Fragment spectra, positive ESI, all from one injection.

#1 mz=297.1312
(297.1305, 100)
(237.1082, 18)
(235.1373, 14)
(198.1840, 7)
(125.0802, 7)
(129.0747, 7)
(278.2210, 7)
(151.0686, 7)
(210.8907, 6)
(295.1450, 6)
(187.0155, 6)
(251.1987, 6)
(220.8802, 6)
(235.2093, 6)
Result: Best ion formula, uncertain: C13H22NaO6+. A better scan would help confirm this. Eluted at 4.2 min.

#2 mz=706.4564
(143.1061, 100) C8H15O2+
(706.4521, 81) C32H68NO15+ (precursor)
(133.0859, 23) C6H13O3+
(689.4271, 17) C32H65O15+ (loss of NH3)
(177.1082, 16)
(349.1859, 12) C16H29O8+
(516.9106, 12)
(599.8215, 12)
(703.2050, 12)
(207.0903, 11)
(145.1134, 11)
(234.1394, 10) C18H18+•
(397.2549, 10)
(596.0904, 10)
Result: Best ion formula, uncertain: C32H68NO15+. A better scan would help confirm this. Eluted at 4.4 min.

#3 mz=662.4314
(143.1062, 100) C8H15O2+
(662.4300, 93) C30H64NO14+ (precursor)
(645.4083, 28) C30H61O14+ (loss of NH3)
(144.1095, 25)
(177.1112, 13)
(133.0853, 9) C6H13O3+
(221.1368, 7) C10H21O5+
(659.1910, 7)
(646.4127, 6)
(301.8402, 6)
(415.2328, 6)
(303.1733, 6) C22H23O+
(231.1183, 5)
(328.1927, 5)
Result: [M+NH4]+ of C30H60O14; best candidate, uncertain: CCCCCC(=O)OCCOCCOCCOCCOCCOCCOCCOCCOCCOCCOCCOCCO. Eluted at 4.4 min.
Structure candidates for C30H60O14 [M+NH4]+, most likely first: CCCCCC(=O)OCCOCCOCCOCCOCCOCCOCCOCCOCCOCCOCCOCCO, p=0.65 | none of these, p=0.35

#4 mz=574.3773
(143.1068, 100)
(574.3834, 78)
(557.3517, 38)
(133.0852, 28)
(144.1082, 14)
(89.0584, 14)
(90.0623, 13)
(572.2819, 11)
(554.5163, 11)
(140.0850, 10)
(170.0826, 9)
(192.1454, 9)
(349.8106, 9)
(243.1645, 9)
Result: Losses from the precursor: NH3 to 557.3517. Fragments with one fitting formula: 143.1068 C8H15O2+. No formula scored well. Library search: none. Eluted at 4.3 min.

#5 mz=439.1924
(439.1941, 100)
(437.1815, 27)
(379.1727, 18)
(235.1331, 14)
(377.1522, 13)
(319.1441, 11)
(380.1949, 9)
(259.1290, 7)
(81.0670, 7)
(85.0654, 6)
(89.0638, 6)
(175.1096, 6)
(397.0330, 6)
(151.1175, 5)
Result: Best ion formula, uncertain: C20H32NaO9+. A better scan would help confirm this. Eluted at 4.3 min.

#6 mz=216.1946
(174.1838, 100) C10H24NO+ (loss of C2H2O)
(216.1954, 98) C12H26NO2+ (precursor)
(198.1862, 27)
(175.1907, 24)
(159.1290, 13)
(123.0812, 9)
(157.0622, 9)
(181.1607, 9)
(96.0861, 8)
(197.1376, 8)
(108.0458, 8)
(157.1781, 8)
(174.9570, 8)
(175.1071, 7)
Result: Likely formula C12H25NO2 ([M+H]+, ion C12H26NO2+). A better scan would help confirm this. Eluted at 4.4 min.
Structure candidates for C12H25NO2 [M+H]+, most likely first: CC(=O)NCCCCCCCCCCO (in silico), p=0.09 | CCCCCCCCN(CCO)C(C)=O (in silico), p=0.05 | none of these, p=0.86

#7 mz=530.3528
(143.1059, 100) C8H15O2+
(530.3539, 67) C24H52NO11+ (precursor)
(513.3269, 31) C24H49O11+ (loss of NH3)
(133.0878, 14)
(144.1107, 12)
(514.3317, 8)
(89.0606, 6)
(177.1104, 4)
(221.1362, 4)
(124.0806, 3)
(528.2771, 3)
(102.0671, 3)
(302.1230, 3)
(210.1246, 3)
Result: Likely formula C24H48O11 ([M+NH4]+, ion C24H52NO11+). Likely class: Fatty Acyls. A better scan would help confirm this. Eluted at 4.3 min.
Structure candidates for C24H48O11 [M+NH4]+, most likely first: CCCCCC(=O)OCCOCCOCCOCCOCCOCCOCCOCCOCCO, p=0.39 | CCC(C)CC(=O)OCCOCCOCCOCCOCCOCCOCCOCCOCCO (in silico), p=0.06 | none of these, p=0.55

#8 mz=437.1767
(437.1771, 100) C20H30NaO9+ (precursor)
(377.1594, 33) C20H25O7+ (loss of H5NaO2)
(235.1338, 23) C14H19O3+
(175.1113, 17) C12H15O+
(317.1396, 11) C18H21O5+
(119.0826, 8)
(129.0673, 6)
(243.1612, 5)
(264.1126, 4) C18H16O2+•
(377.0869, 4)
(148.0841, 4)
(226.1488, 4)
(277.0193, 4)
(179.1493, 4)
Result: Composition C20H30NaO9+; not identified further. A better scan would help confirm this. Eluted at 4.2 min.

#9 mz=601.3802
(143.1060, 100) C8H15O2+
(89.0583, 27)
(177.1108, 20)
(133.0857, 16) C6H13O3+
(601.3796, 15) C28H57O13+ (precursor)
(275.1839, 12) C14H27O5+
(231.1607, 11)
(213.1471, 11) C12H21O3+
(144.1098, 9)
(283.1753, 7) C12H27O7+
(466.8031, 7)
(597.3527, 7)
(299.2032, 7)
(577.0431, 7)
Result: Best ion formula, uncertain: C28H57O13+. Eluted at 4.4 min.

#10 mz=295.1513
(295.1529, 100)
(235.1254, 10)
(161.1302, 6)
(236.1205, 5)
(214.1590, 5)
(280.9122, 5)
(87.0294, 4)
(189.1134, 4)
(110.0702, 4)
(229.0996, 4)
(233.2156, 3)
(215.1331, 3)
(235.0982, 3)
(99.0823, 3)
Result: Best ion formula, uncertain: C14H24NaO5+. A better scan would help confirm this. Eluted at 4.3 min.

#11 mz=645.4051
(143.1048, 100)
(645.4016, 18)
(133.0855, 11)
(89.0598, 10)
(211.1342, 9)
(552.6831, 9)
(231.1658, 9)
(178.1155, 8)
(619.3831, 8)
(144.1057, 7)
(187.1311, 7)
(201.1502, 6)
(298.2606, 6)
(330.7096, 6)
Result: Composition C30H61O14+; not identified further. A better scan would help confirm this. Much of the strong signal is not assigned to this ion. Eluted at 4.4 min.

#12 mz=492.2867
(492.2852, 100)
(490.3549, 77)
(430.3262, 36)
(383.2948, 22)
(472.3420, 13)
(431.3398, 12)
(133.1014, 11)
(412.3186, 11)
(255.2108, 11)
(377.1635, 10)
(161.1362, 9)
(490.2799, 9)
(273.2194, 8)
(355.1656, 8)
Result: Losses from the precursor: HPO3 to 412.3186. Fragments with one fitting formula: 133.1014 C10H13+. No formula scored well. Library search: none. Eluted at 4.2 min.

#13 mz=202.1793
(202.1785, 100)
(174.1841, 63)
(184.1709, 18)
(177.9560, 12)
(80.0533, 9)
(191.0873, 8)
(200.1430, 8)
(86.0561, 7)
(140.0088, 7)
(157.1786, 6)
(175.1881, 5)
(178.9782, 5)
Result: Best ion formula, uncertain: C11H24NO2+. Eluted at 4.3 min.

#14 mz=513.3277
(143.1064, 100) C8H15O2+
(133.0873, 12)
(144.1099, 12)
(177.1116, 7)
(89.0510, 7)
(243.1216, 6) C12H19O5+
(213.1473, 5) C12H21O3+
(177.0648, 5)
(469.3079, 5)
(259.0712, 4)
(510.2653, 4)
(147.0871, 4)
(391.8644, 4)
(275.1976, 4)
Result: Best ion formula, uncertain: C24H49O11+. Eluted at 4.3 min.
Structure candidates for C24H48O11 [M+H]+, most likely first: CCC(C)(C)C(=O)OCCOCCOCCOCCOCCOCCOCCOCCOCCO, p=0.10 | CCCCOCC1(OCCOCCO)COCCOCCOCCOCCOCCOCCOC1, p=0.03 | CCCCCC(=O)OCCOCCOCCOCCOCCOCCOCCOCCOCCO, p=0.03 | none of these, p=0.84

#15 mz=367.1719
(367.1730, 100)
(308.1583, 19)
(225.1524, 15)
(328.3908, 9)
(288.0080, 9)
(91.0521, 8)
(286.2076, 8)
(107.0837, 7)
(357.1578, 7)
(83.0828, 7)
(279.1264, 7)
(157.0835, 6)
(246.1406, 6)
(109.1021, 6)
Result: Best ion formula, uncertain: C17H28NaO7+. A better scan would help confirm this. Eluted at 4.4 min.

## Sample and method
Species: Homo sapiens
MS platform: maXis
Study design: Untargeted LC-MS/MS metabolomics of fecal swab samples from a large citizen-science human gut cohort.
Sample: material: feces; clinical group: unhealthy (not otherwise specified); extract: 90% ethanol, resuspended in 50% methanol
Title: AmericanGut3K dataset
Accession: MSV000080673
